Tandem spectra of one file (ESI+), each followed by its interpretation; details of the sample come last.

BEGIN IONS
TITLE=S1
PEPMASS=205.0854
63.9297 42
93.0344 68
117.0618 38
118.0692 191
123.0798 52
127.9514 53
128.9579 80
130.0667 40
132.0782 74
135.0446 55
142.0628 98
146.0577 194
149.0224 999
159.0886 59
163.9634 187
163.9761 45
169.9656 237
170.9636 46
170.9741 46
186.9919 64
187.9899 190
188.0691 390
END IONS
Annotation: Neutral losses: C4H8 to 149.0224. Tentatively Monobutyl phthalate, CCCCOC(=O)c1ccccc1C(=O)O or a related isomer (C12H14O4, [M+H-H2O]+). Retention 640 s.

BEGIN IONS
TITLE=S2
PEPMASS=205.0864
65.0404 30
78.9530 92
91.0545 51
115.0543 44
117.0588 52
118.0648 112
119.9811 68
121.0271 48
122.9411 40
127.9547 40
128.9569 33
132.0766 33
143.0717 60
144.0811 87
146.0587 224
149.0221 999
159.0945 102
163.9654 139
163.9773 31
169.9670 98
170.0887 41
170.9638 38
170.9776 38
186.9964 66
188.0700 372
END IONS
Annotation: Tentatively Monobutyl phthalate, CCCCOC(=O)c1ccccc1C(=O)O or a related isomer (C12H14O4, [M+H-H2O]+). Class: Benzene and substituted derivatives. Confidence 0.61. Retention 655 s.
Structure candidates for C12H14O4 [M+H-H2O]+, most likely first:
Monobutyl phthalate, CCCCOC(=O)c1ccccc1C(=O)O, p=0.38
something else, p=0.62

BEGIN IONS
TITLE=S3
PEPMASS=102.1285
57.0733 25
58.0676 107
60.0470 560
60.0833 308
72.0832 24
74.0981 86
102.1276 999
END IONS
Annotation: Neutral losses: C2H4 to 74.0981. Ion formula probably C6H16N+. Retention 672 s.

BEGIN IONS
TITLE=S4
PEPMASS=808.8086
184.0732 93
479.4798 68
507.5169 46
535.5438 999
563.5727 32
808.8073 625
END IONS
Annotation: Assigned ions: 535.5438 C36H71O2+, 507.5169 C34H67O2+, 479.4798 C32H63O2+. C52H106NO4+; most likely C52H102O4 as [M+NH4]+. No structure assigned. Class: Fatty Acyls. Confidence 0.81. Retention 680 s.
Structure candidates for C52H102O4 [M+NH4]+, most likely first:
2-hexadecanoyloxyicosyl hexadecanoate, CCCCCCCCCCCCCCCCCCC(COC(=O)CCCCCCCCCCCCCCC)OC(=O)CCCCCCCCCCCCCCC, p=0.14
CCCCCCCCCCCCCCCCCCOC(=O)CCCCCCCCCCC(CCCCCC)OC(=O)CCCCCCCCCCCCCCC (in silico), p=0.03
something else, p=0.83

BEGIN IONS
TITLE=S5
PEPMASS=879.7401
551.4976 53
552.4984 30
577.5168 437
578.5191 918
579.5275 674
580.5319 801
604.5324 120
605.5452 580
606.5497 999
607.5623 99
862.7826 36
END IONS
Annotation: Ion formula probably C55H100NaO6+. The call may need more than this one scan. Retention 660 s.

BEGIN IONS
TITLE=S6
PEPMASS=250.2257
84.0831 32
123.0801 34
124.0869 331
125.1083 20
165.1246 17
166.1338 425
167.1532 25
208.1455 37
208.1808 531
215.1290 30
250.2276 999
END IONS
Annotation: C15H28N3+; most likely C15H27N3 as [M+H]+. No structure assigned. Confidence 0.87. Retention 670 s.

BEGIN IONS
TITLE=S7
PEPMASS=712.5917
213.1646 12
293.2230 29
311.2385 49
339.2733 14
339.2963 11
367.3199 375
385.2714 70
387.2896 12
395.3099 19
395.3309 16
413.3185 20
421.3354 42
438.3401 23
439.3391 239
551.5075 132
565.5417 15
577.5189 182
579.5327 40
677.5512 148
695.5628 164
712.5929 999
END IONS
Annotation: Neutral losses: NH3 to 695.5628. No confident formula. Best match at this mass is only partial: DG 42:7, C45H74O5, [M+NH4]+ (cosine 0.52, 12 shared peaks). Retention 484 s.

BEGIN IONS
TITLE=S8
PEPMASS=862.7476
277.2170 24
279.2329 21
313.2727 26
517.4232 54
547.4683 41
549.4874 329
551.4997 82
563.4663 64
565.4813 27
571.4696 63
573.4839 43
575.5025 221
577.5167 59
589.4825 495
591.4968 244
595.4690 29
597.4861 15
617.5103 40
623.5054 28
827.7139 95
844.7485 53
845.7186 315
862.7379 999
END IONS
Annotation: Neutral losses: NH3 to 845.7186, H2O + NH3 to 827.7139. No confident formula. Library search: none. Retention 565 s.

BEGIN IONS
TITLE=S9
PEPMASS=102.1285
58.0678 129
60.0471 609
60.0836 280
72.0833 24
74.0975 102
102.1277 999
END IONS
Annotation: Neutral losses: C2H4 to 74.0975. Ion formula probably C6H16N+. May be an in-source fragment. Retention 660 s.

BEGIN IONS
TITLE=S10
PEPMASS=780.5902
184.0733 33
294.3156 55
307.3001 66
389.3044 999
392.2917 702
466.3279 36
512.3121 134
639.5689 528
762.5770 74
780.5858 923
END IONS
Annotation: Neutral losses: C2H8NO4P to 639.5689. Tentatively the lipid PE O-40:5 (C45H82NO7P, [M+H]+). Confidence 0.52. Retention 459 s.

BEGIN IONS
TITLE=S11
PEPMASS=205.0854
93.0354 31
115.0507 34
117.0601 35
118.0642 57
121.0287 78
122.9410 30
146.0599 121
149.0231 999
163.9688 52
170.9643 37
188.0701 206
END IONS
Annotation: Neutral losses: C4H8 to 149.0231. Fragment formulas: 149.0231 C8H5O3+, 121.0287 C7H5O2+. Tentatively Monobutyl phthalate, CCCCOC(=O)c1ccccc1C(=O)O or a related isomer (C12H14O4, [M+H-H2O]+). Class: Benzene and substituted derivatives. Confidence 0.63. Retention 682 s.
Structure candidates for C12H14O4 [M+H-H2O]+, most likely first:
Monobutyl phthalate, CCCCOC(=O)c1ccccc1C(=O)O, p=0.39
something else, p=0.61

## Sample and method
Sample origin: Mus musculus
Method: QTOF positive mode
Material: liver
Medium: high fat diet for 10 weeks
Genotype: knockout
Dataset: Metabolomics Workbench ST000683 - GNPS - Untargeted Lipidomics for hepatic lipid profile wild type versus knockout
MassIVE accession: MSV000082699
